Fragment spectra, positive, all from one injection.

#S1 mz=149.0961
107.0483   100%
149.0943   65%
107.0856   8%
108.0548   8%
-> Neutral losses: C3H6 to 107.0483. Tentative composition C10H13O+. A better scan would help confirm this. Confidence 0.81. Eluted at 178 s.

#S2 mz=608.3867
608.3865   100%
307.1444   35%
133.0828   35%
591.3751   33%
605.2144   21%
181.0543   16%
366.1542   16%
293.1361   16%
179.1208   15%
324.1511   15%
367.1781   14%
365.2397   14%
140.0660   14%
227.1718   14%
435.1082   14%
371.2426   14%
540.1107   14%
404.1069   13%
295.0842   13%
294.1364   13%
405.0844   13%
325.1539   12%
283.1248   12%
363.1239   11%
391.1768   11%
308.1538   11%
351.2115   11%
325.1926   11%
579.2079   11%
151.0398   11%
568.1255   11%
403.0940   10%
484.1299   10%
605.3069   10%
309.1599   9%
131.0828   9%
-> Tentative composition C26H58NO14+. A better scan would help confirm this. Eluted at 183 s.

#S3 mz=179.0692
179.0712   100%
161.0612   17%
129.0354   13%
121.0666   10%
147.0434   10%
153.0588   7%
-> Neutral losses: CH4O to 147.0434. Ion formula C10H11O3+; adduct and structure open. A better scan would help confirm this. Eluted at 190 s.

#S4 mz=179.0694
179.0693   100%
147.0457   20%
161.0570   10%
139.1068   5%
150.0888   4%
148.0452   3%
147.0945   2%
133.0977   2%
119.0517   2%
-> Ion formula C10H11O3+; adduct and structure open. A better scan would help confirm this. Eluted at 190 s.

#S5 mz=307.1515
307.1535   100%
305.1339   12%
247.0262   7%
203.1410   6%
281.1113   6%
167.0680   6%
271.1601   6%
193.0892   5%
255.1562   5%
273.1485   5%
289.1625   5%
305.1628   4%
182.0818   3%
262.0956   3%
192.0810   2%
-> Main product ions: 203.1410 C12H20NaO+, 167.0680 C7H12NaO3+. Tentative composition C15H24NaO5+. Eluted at 192 s.

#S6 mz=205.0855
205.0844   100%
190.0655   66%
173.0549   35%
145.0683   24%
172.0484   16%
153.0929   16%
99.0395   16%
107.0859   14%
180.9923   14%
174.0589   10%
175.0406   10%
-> Tentative composition C12H13O3+. Much of the strong signal is not assigned to this ion. Eluted at 193 s.

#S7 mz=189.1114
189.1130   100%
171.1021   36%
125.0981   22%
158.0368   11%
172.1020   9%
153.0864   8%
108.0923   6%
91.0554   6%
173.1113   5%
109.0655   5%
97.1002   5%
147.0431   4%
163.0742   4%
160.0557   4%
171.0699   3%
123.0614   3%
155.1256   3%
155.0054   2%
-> Assigned ions: 171.1021 C9H15O3+, 109.0655 C7H9O+, 97.1002 C7H13+. Likely formula C9H16O4 ([M+H]+, ion C9H17O4+). Eluted at 194 s.

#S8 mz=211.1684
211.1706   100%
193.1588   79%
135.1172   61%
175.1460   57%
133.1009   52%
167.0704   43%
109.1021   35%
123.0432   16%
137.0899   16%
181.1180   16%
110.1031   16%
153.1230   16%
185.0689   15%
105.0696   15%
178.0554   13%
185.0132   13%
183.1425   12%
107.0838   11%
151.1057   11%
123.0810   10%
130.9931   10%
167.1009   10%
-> Neutral losses: H2O to 193.1588, 2 H2O to 175.1460. Fragment formulas: 193.1588 C13H21O+, 135.1172 C10H15+, 133.1009 C10H13+, 123.0810 C8H11O+, 109.1021 C8H13+, 105.0696 C8H9+. Ion formula C13H23O2+; adduct and structure open. May be an in-source fragment. Eluted at 197 s.

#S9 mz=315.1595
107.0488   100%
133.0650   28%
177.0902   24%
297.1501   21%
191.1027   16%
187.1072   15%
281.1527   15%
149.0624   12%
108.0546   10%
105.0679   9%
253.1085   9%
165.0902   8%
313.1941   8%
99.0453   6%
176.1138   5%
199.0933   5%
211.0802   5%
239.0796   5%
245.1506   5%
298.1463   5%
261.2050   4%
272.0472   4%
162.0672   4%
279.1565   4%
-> Neutral losses: H2O to 297.1501. Likely formula C19H22O4 ([M+H]+, ion C19H23O4+). A better scan would help confirm this. Confidence 0.77. Eluted at 199 s.

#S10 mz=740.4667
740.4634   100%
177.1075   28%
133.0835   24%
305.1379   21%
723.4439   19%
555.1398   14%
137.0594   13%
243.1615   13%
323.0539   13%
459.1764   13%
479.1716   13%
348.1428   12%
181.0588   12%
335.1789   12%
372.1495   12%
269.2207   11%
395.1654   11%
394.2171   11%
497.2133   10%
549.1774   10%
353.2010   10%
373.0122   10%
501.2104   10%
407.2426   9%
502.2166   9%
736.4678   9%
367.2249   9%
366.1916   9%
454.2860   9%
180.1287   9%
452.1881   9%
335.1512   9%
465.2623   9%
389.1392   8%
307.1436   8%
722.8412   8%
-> Tentative composition C32H70NO17+. A better scan would help confirm this. Eluted at 199 s.

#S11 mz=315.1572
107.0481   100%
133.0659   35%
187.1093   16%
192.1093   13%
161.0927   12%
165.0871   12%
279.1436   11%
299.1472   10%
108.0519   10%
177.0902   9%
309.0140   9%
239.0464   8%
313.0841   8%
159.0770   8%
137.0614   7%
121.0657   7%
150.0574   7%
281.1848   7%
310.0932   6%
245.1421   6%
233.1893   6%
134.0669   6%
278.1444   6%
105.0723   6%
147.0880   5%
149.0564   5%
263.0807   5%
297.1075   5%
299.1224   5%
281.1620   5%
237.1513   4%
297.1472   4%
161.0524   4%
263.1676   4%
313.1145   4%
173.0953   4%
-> Fragment formulas: 297.1472 C19H21O3+, 177.0902 C11H13O2+, 121.0657 C8H9O+, 107.0481 C7H7O+. Tentative composition C19H23O4+. May be an in-source fragment. Confidence 0.83. Eluted at 199 s.

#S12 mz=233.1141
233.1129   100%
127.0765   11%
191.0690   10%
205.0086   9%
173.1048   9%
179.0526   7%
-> Tentative composition C12H18NaO3+. A better scan would help confirm this. Eluted at 200 s.

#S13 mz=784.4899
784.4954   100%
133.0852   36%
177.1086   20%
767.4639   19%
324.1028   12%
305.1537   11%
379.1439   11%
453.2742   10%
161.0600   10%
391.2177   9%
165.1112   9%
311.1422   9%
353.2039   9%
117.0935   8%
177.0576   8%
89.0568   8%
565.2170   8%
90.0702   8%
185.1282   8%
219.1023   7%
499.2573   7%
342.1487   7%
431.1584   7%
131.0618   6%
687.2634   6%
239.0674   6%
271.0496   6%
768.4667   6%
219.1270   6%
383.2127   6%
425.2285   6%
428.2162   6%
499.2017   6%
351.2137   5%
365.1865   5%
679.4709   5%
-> Neutral losses: NH3 to 767.4639. Tentative composition C34H74NO18+. A better scan would help confirm this. Confidence 0.73. Eluted at 201 s.

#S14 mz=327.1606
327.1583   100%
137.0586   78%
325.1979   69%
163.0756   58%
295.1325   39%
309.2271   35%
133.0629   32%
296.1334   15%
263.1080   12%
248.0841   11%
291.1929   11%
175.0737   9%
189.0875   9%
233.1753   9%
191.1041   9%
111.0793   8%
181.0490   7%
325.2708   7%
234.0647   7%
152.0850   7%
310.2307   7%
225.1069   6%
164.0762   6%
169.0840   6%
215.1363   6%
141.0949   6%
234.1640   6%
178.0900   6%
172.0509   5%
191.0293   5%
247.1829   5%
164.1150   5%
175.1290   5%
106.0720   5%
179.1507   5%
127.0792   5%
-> Neutral losses: CH4O to 295.1325. Tentative composition C20H23O4+. Confidence 0.86. Eluted at 206 s.
Candidates for C20H26O6 [M+H-2H2O]+, with the chance of each: Secoisolariciresinol, COc1cc(CC(CO)C(CO)Cc2ccc(O)c(OC)c2)ccc1O, p=26%; other, p=74%

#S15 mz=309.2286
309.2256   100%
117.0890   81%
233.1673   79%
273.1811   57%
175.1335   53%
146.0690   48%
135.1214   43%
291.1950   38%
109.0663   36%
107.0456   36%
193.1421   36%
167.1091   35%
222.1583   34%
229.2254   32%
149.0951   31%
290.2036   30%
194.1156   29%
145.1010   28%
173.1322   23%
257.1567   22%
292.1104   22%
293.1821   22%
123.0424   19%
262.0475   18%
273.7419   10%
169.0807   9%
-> Tentative composition C15H33O6+. A better scan would help confirm this. Much of the strong signal is not assigned to this ion. Eluted at 206 s.

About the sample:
Organism or sample type: Homo sapiens
Mass spectrometer: maXis
Study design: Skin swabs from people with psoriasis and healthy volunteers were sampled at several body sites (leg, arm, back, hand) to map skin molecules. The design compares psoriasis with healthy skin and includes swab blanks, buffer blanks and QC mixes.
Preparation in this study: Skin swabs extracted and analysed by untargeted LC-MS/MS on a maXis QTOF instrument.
Material: skin swab
Clinical group: healthy
Project: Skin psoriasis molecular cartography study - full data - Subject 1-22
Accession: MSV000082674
